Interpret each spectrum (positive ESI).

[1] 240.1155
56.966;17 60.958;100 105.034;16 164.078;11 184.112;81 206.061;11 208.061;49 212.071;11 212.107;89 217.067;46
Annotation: No formula scored well. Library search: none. tR 331 s.

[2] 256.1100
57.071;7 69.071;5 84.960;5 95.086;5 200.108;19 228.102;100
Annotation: Ion formula probably C13H19ClNO2+. This spectrum alone may not be enough to confirm it. Much of the strong signal is not assigned to this ion. tR 330 s.

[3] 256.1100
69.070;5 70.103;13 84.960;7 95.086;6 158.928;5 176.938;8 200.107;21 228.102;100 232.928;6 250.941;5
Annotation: Ion formula probably C13H19ClNO2+. This spectrum alone may not be enough to confirm it. Much of the strong signal is not assigned to this ion. tR 331 s.

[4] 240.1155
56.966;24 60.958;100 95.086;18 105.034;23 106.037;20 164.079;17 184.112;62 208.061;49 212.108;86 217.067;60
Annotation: Small ions: 95.086 C7H11+. No formula scored well. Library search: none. tR 332 s.

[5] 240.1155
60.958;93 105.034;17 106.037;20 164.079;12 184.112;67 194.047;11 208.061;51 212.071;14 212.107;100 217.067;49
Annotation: No formula scored well. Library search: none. tR 331 s.

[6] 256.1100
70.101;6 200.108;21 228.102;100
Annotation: Candidate ion formulas, none certain: C14H14N3O2+ (score 0.17, explains 88%). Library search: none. tR 330 s.

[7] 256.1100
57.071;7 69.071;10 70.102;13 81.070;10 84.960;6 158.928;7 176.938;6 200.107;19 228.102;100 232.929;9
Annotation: Ion formula probably C13H19ClNO2+. This spectrum alone may not be enough to confirm it. Much of the strong signal is not assigned to this ion. tR 332 s.

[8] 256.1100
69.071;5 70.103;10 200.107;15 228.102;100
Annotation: Candidate ion formulas, none certain: C14H14N3O2+ (score 0.21, explains 75%). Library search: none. tR 329 s.

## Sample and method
Acquired on: Q Exactive Plus
Study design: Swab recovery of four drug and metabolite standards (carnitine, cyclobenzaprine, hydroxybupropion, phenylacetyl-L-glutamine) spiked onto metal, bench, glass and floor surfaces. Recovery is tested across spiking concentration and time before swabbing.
Run details: run type: standard; material: mix of six standards
Project: Swabbing Project Massive Documents data
MassIVE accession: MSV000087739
